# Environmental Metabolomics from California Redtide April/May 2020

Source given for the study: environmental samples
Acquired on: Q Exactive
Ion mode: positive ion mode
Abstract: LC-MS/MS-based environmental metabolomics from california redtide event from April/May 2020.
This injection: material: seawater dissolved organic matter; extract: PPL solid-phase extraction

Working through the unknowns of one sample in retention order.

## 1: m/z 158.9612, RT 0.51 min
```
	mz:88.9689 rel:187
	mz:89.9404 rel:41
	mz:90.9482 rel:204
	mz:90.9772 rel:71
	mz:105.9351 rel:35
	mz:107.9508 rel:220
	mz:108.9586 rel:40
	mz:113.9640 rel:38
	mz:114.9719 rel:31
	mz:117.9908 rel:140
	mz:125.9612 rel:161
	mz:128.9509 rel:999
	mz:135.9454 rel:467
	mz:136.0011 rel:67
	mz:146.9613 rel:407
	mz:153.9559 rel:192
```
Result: Reads as inorganic or metal-containing ion.

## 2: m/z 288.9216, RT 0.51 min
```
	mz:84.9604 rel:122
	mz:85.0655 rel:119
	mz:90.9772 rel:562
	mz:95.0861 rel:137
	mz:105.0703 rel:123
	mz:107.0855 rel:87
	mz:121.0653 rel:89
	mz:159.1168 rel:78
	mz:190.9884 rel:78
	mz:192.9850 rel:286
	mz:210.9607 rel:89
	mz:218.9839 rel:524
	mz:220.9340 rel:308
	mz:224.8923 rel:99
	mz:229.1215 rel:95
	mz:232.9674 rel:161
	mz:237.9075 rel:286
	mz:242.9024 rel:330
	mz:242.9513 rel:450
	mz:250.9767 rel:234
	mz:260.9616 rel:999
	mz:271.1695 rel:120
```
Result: Reads as inorganic or metal-containing ion.

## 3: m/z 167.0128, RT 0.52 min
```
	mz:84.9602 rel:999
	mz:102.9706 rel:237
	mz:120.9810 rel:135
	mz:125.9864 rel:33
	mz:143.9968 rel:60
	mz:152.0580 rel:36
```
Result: Reads as inorganic or metal-containing ion.

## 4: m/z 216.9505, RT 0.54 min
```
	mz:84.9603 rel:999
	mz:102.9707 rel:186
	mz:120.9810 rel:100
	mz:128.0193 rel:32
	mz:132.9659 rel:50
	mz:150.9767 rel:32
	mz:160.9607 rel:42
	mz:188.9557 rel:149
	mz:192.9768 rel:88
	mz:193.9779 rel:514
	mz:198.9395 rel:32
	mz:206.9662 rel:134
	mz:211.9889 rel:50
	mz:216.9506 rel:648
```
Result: Reads as inorganic or metal-containing ion.

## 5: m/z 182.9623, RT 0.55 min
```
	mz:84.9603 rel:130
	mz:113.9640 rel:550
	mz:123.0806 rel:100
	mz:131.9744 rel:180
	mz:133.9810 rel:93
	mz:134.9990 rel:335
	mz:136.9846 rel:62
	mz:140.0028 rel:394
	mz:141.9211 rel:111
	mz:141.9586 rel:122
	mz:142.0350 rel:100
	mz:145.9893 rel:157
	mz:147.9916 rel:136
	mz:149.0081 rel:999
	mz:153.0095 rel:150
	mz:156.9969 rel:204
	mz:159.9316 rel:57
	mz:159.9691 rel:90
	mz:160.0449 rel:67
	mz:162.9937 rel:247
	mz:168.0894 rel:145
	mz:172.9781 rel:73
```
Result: Reads as inorganic or metal-containing ion. This scan alone may not settle the call.

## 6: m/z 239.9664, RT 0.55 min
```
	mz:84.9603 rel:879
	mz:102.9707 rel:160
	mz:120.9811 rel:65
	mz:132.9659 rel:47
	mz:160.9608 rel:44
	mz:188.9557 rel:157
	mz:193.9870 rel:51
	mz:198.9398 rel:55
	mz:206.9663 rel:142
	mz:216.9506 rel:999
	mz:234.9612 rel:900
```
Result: Reads as inorganic or metal-containing ion.

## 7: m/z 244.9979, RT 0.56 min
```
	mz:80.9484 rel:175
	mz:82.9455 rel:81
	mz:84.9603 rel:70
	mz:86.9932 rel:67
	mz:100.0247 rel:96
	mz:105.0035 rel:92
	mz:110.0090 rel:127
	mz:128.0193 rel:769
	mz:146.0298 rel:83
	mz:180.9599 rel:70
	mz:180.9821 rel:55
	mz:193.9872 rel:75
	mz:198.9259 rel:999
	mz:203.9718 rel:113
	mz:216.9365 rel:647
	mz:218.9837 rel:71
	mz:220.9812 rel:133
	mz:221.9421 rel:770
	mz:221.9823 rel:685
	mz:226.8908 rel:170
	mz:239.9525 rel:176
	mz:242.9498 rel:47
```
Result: Reads as inorganic or metal-containing ion.

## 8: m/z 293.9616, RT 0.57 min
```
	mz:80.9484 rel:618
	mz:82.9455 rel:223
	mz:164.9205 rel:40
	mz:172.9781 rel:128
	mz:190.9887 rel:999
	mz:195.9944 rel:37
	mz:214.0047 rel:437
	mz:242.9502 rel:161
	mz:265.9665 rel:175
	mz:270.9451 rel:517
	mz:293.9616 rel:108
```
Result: Reads as inorganic or metal-containing ion.
